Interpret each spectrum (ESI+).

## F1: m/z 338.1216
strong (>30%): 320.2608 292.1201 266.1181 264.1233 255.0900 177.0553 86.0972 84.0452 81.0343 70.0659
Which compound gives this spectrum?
Neutral losses: C2H2O3 to 264.1233. Low-mass fragments fit 86.0972 C5H12N+, 84.0452 C4H6NO+, 81.0343 C5H5O+, 70.0659 C4H8N+. Commonly read as 86.0972 (leucine or isoleucine immonium), 84.0452 (glutamate or glutamine fragment), 70.0659 (proline immonium), though other structures fit. No formula scored well. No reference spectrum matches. Retention time: 8.7 min.

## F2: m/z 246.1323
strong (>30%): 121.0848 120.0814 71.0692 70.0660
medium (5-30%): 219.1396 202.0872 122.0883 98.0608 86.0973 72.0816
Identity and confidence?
Low-mass fragments fit 120.0814 C8H10N+, 98.0608 C5H8NO+, 86.0973 C5H12N+, 72.0816 C4H10N+, 70.0660 C4H8N+. Commonly read as 120.0814 (phenylalanine immonium), 70.0660 (proline immonium), though other structures fit. No formula scored well. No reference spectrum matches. Retention time: 8.7 min.

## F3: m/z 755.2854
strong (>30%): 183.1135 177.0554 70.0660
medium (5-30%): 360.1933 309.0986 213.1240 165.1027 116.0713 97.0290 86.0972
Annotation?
Low-mass fragments fit 165.1027 C9H13N2O+, 116.0713 C5H10NO2+, 97.0290 C5H5O2+, 86.0972 C5H12N+, 70.0660 C4H8N+. Commonly read as 70.0660 (proline immonium), though other structures fit. No formula scored well. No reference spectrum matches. Retention time: 8.7 min.

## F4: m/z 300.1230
strong (>30%): 300.1258 [C17H18NO4+ (precursor)] 254.1398 239.0953 [C15H13NO2+•] 208.1340 116.0712 [C5H10NO2+]
medium (5-30%): 199.0551 177.0546 [C10H9O3+] 98.0606 [C5H8NO+] 86.0972 [C5H12N+] 70.0660 [C4H8N+]
Annotation?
Best ion formula, uncertain: C17H18NO4+. Another ion of the same compound would help confirm this. Retention time: 8.7 min.

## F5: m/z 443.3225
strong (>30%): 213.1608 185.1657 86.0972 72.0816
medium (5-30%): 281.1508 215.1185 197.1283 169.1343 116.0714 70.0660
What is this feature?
Low-mass fragments fit 169.1343 C9H17N2O+, 116.0714 C5H10NO2+, 86.0972 C5H12N+, 72.0816 C4H10N+, 70.0660 C4H8N+. Commonly read as 86.0972 (leucine or isoleucine immonium), 70.0660 (proline immonium), though other structures fit. Candidate ion formulas, none certain: C22H43N4O5+ (score 0.18, explains 80%). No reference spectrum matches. Retention time: 8.7 min.

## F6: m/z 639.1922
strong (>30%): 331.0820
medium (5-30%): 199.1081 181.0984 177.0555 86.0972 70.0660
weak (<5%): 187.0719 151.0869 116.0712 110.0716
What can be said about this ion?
Low-mass fragments fit 86.0972 C5H12N+, 70.0660 C4H8N+. No formula scored well. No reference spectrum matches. Retention time: 8.7 min.

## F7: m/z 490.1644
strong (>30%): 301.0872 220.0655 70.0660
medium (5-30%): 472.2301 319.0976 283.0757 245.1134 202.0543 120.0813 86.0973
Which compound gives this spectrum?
Low-mass fragments fit 120.0813 C8H10N+, 86.0973 C5H12N+, 70.0660 C4H8N+. Commonly read as 120.0813 (phenylalanine immonium), 86.0973 (leucine or isoleucine immonium), 70.0660 (proline immonium), though other structures fit. Candidate ion formulas, none certain: C23H28N3O7S+ (score 0.12, explains 92%). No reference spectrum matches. Retention time: 8.8 min.

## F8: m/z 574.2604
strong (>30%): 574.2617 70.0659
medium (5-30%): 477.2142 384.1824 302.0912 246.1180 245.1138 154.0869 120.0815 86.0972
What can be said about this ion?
Low-mass fragments fit 154.0869 C8H12NO2+, 120.0815 C8H10N+, 86.0972 C5H12N+, 70.0659 C4H8N+. Commonly read as 120.0815 (phenylalanine immonium), 86.0972 (leucine or isoleucine immonium), 70.0659 (proline immonium), though other structures fit. No formula scored well. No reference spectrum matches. Retention time: 8.8 min.

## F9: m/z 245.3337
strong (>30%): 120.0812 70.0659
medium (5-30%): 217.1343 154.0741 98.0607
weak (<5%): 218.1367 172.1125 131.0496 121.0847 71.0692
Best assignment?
No formula scored well. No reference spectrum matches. Retention time: 8.8 min.

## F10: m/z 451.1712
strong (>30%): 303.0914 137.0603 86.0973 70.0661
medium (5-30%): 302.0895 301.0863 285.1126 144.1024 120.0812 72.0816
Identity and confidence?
Low-mass fragments fit 144.1024 C7H14NO2+, 120.0812 C8H10N+, 86.0973 C5H12N+, 72.0816 C4H10N+. Commonly read as 120.0812 (phenylalanine immonium), 86.0973 (leucine or isoleucine immonium), though other structures fit. No formula scored well. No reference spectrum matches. Retention time: 8.8 min.

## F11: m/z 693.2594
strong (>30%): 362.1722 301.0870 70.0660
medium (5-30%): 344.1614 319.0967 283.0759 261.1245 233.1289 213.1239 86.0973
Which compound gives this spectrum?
Low-mass fragments fit 86.0973 C5H12N+, 70.0660 C4H8N+. Commonly read as 86.0973 (leucine or isoleucine immonium), 70.0660 (proline immonium), though other structures fit. No formula scored well. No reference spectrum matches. Retention time: 8.8 min.

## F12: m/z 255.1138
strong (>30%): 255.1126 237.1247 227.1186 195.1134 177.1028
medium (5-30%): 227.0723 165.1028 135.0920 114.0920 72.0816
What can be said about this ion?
Low-mass fragments fit 135.0920 C8H11N2+, 114.0920 C6H12NO+, 72.0816 C4H10N+. No formula scored well. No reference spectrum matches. Retention time: 8.8 min.

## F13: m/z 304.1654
strong (>30%): 304.1674 [C16H22N3O3+ (precursor)] 286.1099 264.1023 258.1128 [C15H16NO3+] 245.1290 [C14H17N2O2+] 159.1216 158.1181 [C8H16NO2+] 105.0706 [C8H9+] 86.0972 [C5H12N+]
medium (5-30%): 120.0812 [C8H10N+]
What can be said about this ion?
Best ion formula, uncertain: C16H22N3O3+. Another ion of the same compound would help confirm this. Retention time: 8.8 min.

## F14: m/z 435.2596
strong (>30%): 86.0972 [C5H12N+]
medium (5-30%): 417.1508 229.1552 [C11H21N2O3+] 178.0862 [C10H12NO2+] 144.1021 [C7H14NO2+] 128.0713 [C6H10NO2+] 120.0807 [C8H10N+] 81.0340 [C5H5O+] 72.0814 [C4H10N+] 70.0660 [C4H8N+]
Which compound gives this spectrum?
Best ion formula, uncertain: C22H35N4O5+. This spectrum alone may not be enough to confirm it. Retention time: 8.8 min.

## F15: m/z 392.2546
strong (>30%): 199.1811 [C11H23N2O+] 86.0972 [C5H12N+]
medium (5-30%): 369.1328 364.1451 181.0500 [C9H9O4+] 72.0816 [C4H10N+] 70.0659 [C4H8N+]
weak (<5%): 279.1716 [C15H23N2O3+] 166.0867 [C9H12NO2+] 120.0812 [C8H10N+]
Annotation?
[M+H]+ of C21H33N3O4; a weak lead is Leu-Leu-Phe, CC(C)CC(N)C(=O)NC(CC(C)C)C(=O)NC(Cc1ccccc1)C(=O)O or something close to it. Retention time: 8.8 min.
Ranked candidates for C21H33N3O4 [M+H]+: Leu-Leu-Phe, CC(C)CC(N)C(=O)NC(CC(C)C)C(=O)NC(Cc1ccccc1)C(=O)O (0.12) | Ile-Leu-Phe, CCC(C)C(N)C(=O)NC(CC(C)C)C(=O)NC(Cc1ccccc1)C(=O)O (0.05) | Leu-Ile-Phe, CCC(C)C(NC(=O)C(N)CC(C)C)C(=O)NC(Cc1ccccc1)C(=O)O (0.05) | Ile-Ile-Phe, CCC(C)C(N)C(=O)NC(C(=O)NC(Cc1ccccc1)C(=O)O)C(C)CC (0.04) | not listed (0.74)

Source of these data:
Source given for the study: cereal vinegar sediment (food)
Mass spectrometer: Q Exactive HF-X
Study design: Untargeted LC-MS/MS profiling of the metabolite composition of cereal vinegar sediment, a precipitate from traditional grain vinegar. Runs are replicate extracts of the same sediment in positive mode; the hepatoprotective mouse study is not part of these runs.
Method: positive mode, HSS T3, Q Exactive HF-X
Extract: 80% methanol
Material: cereal vinegar sediment
Project: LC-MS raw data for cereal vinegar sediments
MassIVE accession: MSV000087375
